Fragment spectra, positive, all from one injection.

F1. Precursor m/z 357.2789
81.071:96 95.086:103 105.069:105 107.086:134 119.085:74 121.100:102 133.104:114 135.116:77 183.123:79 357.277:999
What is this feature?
The ion is C24H37O2+. Observed at 8.9 min.

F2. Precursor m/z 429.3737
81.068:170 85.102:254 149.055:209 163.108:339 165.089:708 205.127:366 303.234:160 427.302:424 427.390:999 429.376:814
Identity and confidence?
Fragments with one fitting formula: 85.102 C6H13+. Observed at 8.9 min.

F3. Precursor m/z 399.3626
79.055:39 83.049:22[C5H7O+] 97.064:180[C6H9O+] 98.067:22 109.064:190[C7H9O+] 123.081:31[C8H11O+] 313.285:23 381.354:41 397.431:27 399.362:999[precursor]
Best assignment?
C28H47O+; most likely C28H46O as [M+H]+. No structure assigned. Likely class: Steroids and steroid derivatives. Observed at 8.9 min.
Structure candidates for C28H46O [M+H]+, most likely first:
CCC(C)CCCC(C)C1CCC2C3CCC4=CC(=O)CCC4(C)C3CCC12C: 22%
campest-4-en-3-one, CC(C)C(C)CCC(C)C1CCC2C3CCC4=CC(=O)CCC4(C)C3CCC12C: 16%
CCC(CCCC(C)C)C1CCC2C3CCC4=CC(=O)CCC4(C)C3CCC12C: 5%
CC(C)CCCC(C)C1CCC2C3C(C)CC4=CC(=O)CCC4(C)C3CCC12C: 4%
something else: 53%

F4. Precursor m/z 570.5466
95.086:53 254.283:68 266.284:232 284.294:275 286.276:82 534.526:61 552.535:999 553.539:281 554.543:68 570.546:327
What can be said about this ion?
Neutral losses: H2O to 552.535. Candidate ion formulas, none certain: C35H72NO4+, score 0.87. Top candidate: [M+H]+ of C35H71NO4. Under C35H72NO4+: fragment formulas: 552.535 C35H70NO3+, 284.294 C18H38NO+, 266.284 C18H36N+, 254.283 C17H36N+, 95.086 C7H11+. Observed at 8.7 min.

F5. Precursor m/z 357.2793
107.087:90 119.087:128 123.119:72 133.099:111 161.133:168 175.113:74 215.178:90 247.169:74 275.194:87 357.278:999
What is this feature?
Best ion formula, uncertain: C24H37O2+. Observed at 8.9 min.

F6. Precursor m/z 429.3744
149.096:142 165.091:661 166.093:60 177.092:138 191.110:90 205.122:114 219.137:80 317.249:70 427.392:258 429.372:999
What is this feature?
Fragments with one fitting formula: 165.091 C10H13O2+, 149.096 C10H13O+. Observed at 8.8 min.

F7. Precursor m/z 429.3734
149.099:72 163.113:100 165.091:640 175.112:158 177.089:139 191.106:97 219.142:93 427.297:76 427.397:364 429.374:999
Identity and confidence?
The ion is C29H49O2+. This scan alone may not settle the call. Observed at 8.8 min.

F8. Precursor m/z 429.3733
95.085:52[C7H11+] 97.027:62 135.118:58 137.096:66[C9H13O+] 163.113:110 165.090:491[C10H13O2+] 177.093:102 289.222:50 427.395:171 429.371:999[precursor]
What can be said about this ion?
Best ion formula, uncertain: C29H49O2+. Observed at 8.8 min.

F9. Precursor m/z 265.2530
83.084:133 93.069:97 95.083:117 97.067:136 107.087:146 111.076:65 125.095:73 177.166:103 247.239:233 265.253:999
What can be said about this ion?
Best ion formula, uncertain: C18H33O+. Observed at 8.7 min.

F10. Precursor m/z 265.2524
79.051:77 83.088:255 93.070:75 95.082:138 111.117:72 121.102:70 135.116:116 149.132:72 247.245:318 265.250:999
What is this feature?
The ion is C18H33O+. This scan alone may not settle the call. Observed at 8.7 min.

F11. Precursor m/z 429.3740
109.101:112[C8H13+] 135.079:87 137.099:88 163.111:115[C11H15O+] 165.091:491[C10H13O2+] 177.092:128 191.106:195[C12H15O2+] 205.120:142 427.394:217 429.374:999[precursor]
What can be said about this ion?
The ion is C29H49O2+. This scan alone may not settle the call. Observed at 8.8 min.

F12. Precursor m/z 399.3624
79.056:35 95.084:23 97.064:212[C6H9O+] 109.065:168[C7H9O+] 123.080:23[C8H11O+] 147.117:25[C11H15+] 381.347:26 397.377:23 397.422:52 399.362:999[precursor]
Annotation?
Tentatively campest-4-en-3-one, CC(C)C(C)CCC(C)C1CCC2C3CCC4=CC(=O)CCC4(C)C3CCC12C (C28H46O, [M+H]+). Likely class: Steroids and steroid derivatives. Observed at 8.9 min.
Structure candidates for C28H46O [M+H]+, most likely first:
campest-4-en-3-one, CC(C)C(C)CCC(C)C1CCC2C3CCC4=CC(=O)CCC4(C)C3CCC12C: 65%
CCC(C)CCCC(C)C1CCC2C3CCC4=CC(=O)CCC4(C)C3CCC12C: 3%
something else: 32%

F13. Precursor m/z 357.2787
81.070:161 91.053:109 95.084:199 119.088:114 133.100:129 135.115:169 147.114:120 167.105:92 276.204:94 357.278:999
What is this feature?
The ion is C24H37O2+. Observed at 8.9 min.

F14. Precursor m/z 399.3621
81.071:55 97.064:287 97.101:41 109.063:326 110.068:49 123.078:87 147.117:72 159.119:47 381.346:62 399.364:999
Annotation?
Fragments with one fitting formula: 147.117 C11H15+, 97.101 C7H13+, 97.064 C6H9O+. Observed at 8.9 min.

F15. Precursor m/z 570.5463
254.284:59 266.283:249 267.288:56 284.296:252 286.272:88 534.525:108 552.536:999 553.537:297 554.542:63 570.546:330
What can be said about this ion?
The ion is C35H72NO4+. Observed at 8.7 min.

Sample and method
Organism: Homo sapiens
Instrument: maXis
Study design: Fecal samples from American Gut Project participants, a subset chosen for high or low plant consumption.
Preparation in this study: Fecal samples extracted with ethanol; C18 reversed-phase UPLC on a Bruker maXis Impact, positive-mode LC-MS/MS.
Material: feces
Method: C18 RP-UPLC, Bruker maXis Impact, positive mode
Extract: ethanol
Data set: AGP high/low plant consumption subset
Repository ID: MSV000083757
